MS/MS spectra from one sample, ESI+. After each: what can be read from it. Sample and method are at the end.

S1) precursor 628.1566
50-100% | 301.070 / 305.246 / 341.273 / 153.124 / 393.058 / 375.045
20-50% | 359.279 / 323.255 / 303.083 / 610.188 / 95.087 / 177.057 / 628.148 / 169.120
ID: Low-mass fragments fit 95.087 C7H11+. Retention 172 s.

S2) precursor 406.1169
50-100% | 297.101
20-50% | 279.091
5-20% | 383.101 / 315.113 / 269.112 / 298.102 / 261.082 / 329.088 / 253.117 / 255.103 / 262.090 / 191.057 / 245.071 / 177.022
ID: Candidate ion formulas, none certain: C16H24NO9S+ (score 0.16, explains 90%). Retention 177 s.

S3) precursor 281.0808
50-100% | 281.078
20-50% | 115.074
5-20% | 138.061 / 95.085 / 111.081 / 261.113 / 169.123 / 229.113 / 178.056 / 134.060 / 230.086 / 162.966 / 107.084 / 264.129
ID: Ion formula probably C15H14NaO4+. Another ion of the same compound would help confirm this. Retention 181 s.

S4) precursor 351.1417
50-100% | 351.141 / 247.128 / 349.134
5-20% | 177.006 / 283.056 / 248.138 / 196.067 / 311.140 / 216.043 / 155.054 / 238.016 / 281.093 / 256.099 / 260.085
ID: Ion formula probably C16H24NaO7+. Another ion of the same compound would help confirm this. Some main peaks are unassigned, so the spectrum may be mixed. Retention 189 s.

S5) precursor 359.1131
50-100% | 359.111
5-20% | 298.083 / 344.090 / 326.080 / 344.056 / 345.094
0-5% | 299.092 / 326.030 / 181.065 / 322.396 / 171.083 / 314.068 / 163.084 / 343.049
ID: Ion formula probably C19H19O7+. Retention 244 s.

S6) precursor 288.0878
50-100% | 288.087 [precursor] / 273.064
5-20% | 274.073 [C14H12NO5+]
0-5% | 246.070 / 229.089 / 245.072 / 230.037 / 234.946 / 244.096 [C14H14NO3+] / 273.103 / 202.986 / 106.040
ID: Ion formula probably C15H14NO5+. (p = 0.54). Retention 252 s.

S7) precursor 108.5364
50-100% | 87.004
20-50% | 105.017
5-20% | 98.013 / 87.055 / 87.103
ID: Unknown. Retention 255 s.

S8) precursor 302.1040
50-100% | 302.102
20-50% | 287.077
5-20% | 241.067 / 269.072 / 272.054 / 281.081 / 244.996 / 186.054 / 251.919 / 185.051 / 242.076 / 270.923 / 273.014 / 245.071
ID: Composition C16H16NO5+; not identified further. This scan alone may not settle the call. Retention 263 s.

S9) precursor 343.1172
50-100% | 343.118 [precursor]
20-50% | 313.069 [C17H13O6+]
5-20% | 328.095 / 314.077 / 330.074 / 285.076 [C16H13O5+]
0-5% | 284.071 / 312.059 / 163.081 / 299.092 [C17H15O5+] / 153.023 / 281.081 [C17H13O4+] / 324.119 / 243.179
ID: Likely formula C19H18O6 ([M+H]+, ion C19H19O6+). This scan alone may not settle the call. (p = 0.76). Retention 296 s.

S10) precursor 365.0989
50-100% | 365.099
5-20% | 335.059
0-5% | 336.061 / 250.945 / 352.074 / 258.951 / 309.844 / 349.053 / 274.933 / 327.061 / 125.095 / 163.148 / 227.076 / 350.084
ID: Ion formula probably C19H18NaO6+. Retention 318 s.

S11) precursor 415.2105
50-100% | 119.085 [C9H11+]
5-20% | 415.216 [precursor] / 321.829 / 103.038 [C4H7O3+] / 135.083 / 387.003 / 372.852 / 230.091 / 295.059 / 165.045 / 229.082 / 245.114 / 120.086 / 347.904
ID: Likely formula C24H30O6 ([M+H]+, ion C24H31O6+). (p = 0.71). Retention 346 s.

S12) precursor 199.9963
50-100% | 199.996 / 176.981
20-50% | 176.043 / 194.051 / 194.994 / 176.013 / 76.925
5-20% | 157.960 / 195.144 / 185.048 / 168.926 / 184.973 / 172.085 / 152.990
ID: Not annotated. Retention 384 s.

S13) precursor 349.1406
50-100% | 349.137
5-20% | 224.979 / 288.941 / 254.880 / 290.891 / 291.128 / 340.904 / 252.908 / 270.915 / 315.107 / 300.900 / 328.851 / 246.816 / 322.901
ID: Ion formula probably C20H22NaO4+. Another ion of the same compound would help confirm this. Some main peaks are unassigned, so the spectrum may be mixed. Retention 400 s.

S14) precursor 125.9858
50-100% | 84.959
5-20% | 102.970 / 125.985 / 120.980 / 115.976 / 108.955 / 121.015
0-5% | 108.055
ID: Reads as calcium adduct ion (CaC3H4NO2+). (p = 0.65). Retention 444 s.

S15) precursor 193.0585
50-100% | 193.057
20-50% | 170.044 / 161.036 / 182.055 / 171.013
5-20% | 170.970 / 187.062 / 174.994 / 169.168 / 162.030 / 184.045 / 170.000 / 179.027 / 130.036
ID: No annotation. Retention 483 s.

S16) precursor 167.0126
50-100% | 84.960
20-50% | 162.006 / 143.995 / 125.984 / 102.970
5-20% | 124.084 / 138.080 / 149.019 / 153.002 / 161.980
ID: Reads as inorganic or metal-containing ion. (p = 0.80). Retention 490 s.

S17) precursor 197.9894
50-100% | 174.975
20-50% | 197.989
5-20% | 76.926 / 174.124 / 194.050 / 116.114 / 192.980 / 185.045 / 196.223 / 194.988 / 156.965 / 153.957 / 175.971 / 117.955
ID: Reads as inorganic or metal-containing ion. This scan alone may not settle the call. (p = 0.76). Retention 491 s.

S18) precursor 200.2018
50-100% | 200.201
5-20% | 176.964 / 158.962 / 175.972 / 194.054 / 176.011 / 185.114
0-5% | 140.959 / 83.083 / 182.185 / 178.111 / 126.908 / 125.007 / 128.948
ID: Ion formula probably C12H26NO+. This scan alone may not settle the call. Retention 499 s.

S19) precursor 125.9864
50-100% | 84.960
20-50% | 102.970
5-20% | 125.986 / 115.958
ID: Reads as calcium adduct ion (CaC3H4NO2+). (p = 0.65). Retention 510 s.

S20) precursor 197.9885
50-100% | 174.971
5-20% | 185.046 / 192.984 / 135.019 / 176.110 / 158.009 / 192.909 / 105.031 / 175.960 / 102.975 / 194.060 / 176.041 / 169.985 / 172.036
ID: Reads as inorganic or metal-containing ion. This scan alone may not settle the call. (p = 0.78). Retention 514 s.

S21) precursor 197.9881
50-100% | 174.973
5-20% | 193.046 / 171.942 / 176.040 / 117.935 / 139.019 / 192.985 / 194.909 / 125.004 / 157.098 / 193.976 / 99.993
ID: Reads as inorganic or metal-containing ion. This scan alone may not settle the call. (p = 0.77). Retention 553 s.

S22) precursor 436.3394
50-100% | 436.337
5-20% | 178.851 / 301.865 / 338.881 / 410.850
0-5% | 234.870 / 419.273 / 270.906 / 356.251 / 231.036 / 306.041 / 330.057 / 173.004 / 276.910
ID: Ion formula probably C24H47NNaO4+. Another ion of the same compound would help confirm this. Retention 586 s.

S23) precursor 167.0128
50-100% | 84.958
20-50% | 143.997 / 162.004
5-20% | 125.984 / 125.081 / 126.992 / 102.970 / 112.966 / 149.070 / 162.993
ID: Reads as inorganic or metal-containing ion. (p = 0.80). Retention 590 s.

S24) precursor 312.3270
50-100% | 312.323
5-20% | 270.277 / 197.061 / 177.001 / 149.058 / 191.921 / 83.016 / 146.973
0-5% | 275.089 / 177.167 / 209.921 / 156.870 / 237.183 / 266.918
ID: Ion formula probably C20H42NO+. This scan alone may not settle the call. Retention 652 s.

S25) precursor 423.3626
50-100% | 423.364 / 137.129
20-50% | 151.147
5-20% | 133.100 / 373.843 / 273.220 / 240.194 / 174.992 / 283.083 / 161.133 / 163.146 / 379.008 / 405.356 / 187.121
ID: Ion formula probably C30H47O+. Retention 660 s.

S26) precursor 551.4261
50-100% | 551.427 [precursor] / 175.150 / 145.102 [C11H13+]
20-50% | 119.085 [C9H11+] / 133.100 [C10H13+] / 121.101 [C9H13+] / 157.102 [C12H13+] / 201.162 [C15H21+] / 135.117 [C10H15+] / 173.136 / 199.147 [C15H19+] / 197.131 [C15H17+] / 207.121 / 459.363 [C33H47O+]
ID: Likely formula C40H54O ([M+H]+, ion C40H55O+). Class: Prenol lipids. (p = 0.83). Retention 682 s.

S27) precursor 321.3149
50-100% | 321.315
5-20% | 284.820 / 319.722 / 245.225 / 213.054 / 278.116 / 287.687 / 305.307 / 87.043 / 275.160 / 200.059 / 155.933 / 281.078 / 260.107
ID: Ion formula probably C22H41O+. This scan alone may not settle the call. Retention 684 s.

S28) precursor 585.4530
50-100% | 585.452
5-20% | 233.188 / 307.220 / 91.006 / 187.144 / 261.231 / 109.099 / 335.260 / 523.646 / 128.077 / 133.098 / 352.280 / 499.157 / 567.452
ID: Composition C37H61O5+; not identified further. This scan alone may not settle the call. Retention 691 s.

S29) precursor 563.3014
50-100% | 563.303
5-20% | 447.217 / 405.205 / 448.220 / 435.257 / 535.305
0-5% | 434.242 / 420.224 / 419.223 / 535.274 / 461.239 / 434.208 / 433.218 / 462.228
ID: Neutral losses: CO to 535.305. Retention 702 s.

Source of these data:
Species: Citrus sinensis
Instrument: maXis 4G
Preparation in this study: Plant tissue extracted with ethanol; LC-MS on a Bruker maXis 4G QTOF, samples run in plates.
Run details: strain: Parson Brown; hlb disease rating: 4.5; genotype: rootstock: Sour Orange; material: Leaf; health: Sick
Project: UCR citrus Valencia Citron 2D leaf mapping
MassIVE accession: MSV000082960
